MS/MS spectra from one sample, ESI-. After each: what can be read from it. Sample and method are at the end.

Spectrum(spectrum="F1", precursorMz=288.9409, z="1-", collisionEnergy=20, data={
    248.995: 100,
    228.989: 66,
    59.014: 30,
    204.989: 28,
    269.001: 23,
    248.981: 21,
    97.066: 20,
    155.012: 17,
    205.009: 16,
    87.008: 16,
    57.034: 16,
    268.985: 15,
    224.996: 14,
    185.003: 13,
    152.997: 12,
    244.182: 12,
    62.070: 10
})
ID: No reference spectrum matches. No formula scored well. Elutes at 14.2 min.

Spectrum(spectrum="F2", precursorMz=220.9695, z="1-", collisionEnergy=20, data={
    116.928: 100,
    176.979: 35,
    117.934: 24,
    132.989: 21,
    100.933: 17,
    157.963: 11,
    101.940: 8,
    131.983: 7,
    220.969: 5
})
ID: Likely inorganic or metal-containing ion. Confidence 0.80. Elutes at 2.3 min.

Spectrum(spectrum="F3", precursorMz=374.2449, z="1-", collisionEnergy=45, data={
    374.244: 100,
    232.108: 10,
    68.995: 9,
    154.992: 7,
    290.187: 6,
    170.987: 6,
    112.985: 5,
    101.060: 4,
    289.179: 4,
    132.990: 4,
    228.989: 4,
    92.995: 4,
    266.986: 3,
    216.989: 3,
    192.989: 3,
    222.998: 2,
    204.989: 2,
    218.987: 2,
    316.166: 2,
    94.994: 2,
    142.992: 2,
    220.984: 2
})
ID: Ion formula probably C21H32N3O3-. Elutes at 13.2 min.

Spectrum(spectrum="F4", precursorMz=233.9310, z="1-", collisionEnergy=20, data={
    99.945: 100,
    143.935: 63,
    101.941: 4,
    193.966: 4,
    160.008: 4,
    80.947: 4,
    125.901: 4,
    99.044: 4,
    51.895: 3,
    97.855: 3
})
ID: Likely inorganic or metal-containing ion. Confidence 0.80. Elutes at 4.7 min.

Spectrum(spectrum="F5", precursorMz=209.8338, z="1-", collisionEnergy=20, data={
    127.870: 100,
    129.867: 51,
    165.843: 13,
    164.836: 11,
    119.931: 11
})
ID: Likely inorganic or metal-containing ion. Confidence 0.80. Elutes at 1.5 min.

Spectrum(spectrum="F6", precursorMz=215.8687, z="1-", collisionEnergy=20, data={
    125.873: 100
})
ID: Likely inorganic or metal-containing ion. Confidence 0.80. Elutes at 1.5 min.

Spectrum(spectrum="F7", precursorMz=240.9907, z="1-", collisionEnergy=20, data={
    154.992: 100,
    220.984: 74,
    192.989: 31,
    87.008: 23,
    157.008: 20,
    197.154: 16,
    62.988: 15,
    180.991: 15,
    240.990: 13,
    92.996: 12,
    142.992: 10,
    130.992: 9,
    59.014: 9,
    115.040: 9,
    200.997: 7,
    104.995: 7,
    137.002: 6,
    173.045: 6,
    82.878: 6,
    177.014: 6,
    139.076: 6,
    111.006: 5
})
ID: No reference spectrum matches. No formula scored well. Precursor loses HF to 220.984. Elutes at 12.6 min.

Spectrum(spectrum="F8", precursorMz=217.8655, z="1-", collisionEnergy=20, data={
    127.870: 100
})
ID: Likely inorganic or metal-containing ion. Confidence 0.65. Elutes at 9.8 min.

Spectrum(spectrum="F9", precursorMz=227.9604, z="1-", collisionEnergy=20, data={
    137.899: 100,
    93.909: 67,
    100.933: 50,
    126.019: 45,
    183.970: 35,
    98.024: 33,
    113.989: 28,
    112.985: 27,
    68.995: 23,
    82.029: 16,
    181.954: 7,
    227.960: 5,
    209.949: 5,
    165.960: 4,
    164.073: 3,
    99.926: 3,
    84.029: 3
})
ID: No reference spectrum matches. No formula scored well. Precursor loses CO2 to 183.970. Elutes at 2.0 min.

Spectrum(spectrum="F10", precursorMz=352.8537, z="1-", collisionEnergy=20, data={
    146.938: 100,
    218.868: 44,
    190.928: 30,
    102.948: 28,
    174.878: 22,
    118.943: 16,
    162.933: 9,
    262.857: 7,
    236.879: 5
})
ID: Likely inorganic or metal-containing ion. Confidence 0.80. Elutes at 2.1 min.

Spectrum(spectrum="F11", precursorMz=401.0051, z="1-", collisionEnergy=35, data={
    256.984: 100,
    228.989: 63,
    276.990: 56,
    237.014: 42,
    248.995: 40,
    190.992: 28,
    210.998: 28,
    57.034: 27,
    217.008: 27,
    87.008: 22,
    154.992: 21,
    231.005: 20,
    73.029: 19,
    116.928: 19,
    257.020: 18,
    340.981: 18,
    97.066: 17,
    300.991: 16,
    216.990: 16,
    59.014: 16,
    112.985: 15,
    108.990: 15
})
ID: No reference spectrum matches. No formula scored well. The spectrum may be mixed. Elutes at 14.1 min.

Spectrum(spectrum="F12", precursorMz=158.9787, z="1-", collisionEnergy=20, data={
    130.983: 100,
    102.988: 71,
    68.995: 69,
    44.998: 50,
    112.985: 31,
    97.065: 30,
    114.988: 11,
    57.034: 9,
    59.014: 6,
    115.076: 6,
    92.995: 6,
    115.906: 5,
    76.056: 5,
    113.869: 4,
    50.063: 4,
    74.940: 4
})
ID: Probably not a sample metabolite as such: magnesium adduct ion, MgC4H2NO3Na-. Confidence 0.52. Elutes at 5.0 min.

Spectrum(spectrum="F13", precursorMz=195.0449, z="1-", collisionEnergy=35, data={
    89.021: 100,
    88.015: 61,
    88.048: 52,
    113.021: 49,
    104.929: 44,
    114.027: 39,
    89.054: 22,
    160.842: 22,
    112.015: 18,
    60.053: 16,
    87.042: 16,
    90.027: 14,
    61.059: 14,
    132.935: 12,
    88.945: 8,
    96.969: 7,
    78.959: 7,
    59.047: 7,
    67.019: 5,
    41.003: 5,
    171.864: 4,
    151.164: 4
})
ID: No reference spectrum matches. No formula scored well. Elutes at 2.9 min.

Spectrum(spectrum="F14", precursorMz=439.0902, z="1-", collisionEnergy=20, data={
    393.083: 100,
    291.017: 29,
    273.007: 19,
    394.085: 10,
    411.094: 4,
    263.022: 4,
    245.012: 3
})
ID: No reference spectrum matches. Tentative formulas, best first: C20H15N4O8- (score 0.09, explains 71%). Precursor loses CH2O2 to 393.083. Elutes at 5.2 min.

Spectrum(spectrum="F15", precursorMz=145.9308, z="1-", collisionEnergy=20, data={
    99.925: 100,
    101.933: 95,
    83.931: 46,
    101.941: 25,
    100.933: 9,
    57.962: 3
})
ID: Likely inorganic or metal-containing ion. Confidence 0.80. Elutes at 0.8 min.

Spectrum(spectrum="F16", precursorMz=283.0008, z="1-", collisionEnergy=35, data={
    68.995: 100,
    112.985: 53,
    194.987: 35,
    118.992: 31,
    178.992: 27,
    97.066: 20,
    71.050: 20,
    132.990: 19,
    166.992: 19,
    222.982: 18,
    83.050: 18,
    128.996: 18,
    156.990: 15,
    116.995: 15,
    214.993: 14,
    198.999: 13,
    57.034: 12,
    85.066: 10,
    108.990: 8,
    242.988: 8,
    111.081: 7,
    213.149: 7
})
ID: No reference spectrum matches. No formula scored well. The spectrum may be mixed. Elutes at 12.9 min.

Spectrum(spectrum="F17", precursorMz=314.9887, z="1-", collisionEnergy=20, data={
    112.985: (100, "C2F3O2-"),
    68.995: 20,
    130.992: 3
})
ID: Ion formula probably C9H3F7NaO3-. This ion alone may not settle the call. Confidence 0.54. Elutes at 13.0 min.

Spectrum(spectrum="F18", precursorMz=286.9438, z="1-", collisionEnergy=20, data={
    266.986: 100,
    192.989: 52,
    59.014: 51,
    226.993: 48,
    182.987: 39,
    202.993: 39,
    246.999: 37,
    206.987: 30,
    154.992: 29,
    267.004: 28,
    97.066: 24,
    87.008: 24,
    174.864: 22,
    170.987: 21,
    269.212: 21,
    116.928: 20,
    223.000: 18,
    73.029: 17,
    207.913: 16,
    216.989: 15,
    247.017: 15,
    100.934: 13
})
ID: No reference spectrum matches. No formula scored well. Precursor loses SO3 to 206.987. The spectrum may be mixed. Elutes at 14.2 min.

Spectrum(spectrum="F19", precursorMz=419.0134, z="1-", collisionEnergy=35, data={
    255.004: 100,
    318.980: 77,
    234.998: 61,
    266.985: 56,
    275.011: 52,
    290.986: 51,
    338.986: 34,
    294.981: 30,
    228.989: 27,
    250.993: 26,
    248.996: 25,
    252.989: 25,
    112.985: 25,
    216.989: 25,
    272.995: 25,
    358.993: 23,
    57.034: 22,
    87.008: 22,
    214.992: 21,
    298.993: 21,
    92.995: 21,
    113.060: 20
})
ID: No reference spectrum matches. No formula scored well. The spectrum may be mixed. Elutes at 13.6 min.

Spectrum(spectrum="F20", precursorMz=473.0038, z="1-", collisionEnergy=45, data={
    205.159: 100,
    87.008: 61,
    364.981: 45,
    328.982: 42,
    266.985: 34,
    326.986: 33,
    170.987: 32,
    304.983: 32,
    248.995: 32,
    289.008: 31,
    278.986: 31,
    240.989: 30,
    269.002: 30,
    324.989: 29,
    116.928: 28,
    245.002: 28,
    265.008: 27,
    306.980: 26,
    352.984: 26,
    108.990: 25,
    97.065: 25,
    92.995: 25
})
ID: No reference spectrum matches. No formula scored well. The spectrum may be mixed. Elutes at 14.0 min.

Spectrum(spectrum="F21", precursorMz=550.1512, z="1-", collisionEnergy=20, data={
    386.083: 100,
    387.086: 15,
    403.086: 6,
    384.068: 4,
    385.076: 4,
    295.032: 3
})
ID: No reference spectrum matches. No formula scored well. Elutes at 5.2 min.

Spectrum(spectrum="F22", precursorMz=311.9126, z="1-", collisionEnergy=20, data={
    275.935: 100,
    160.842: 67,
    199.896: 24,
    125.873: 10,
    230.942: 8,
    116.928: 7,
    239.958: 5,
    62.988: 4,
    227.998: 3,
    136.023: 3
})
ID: Likely inorganic or metal-containing ion. Confidence 0.80. Elutes at 9.2 min.

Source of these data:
Sample origin: Homo sapiens
Instrument: Thermo Orbitrap Fusion Lumos Tribrid
Preparation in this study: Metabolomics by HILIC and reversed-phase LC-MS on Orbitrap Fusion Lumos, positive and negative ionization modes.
Sample metadata: material: CAR-T cells; health: leukemia, short-term responder to CD19 CAR T therapy; method: reversed-phase negative mode; treatment: rapamycin (mTOR inhibitor); outcome: Short term responders
Dataset: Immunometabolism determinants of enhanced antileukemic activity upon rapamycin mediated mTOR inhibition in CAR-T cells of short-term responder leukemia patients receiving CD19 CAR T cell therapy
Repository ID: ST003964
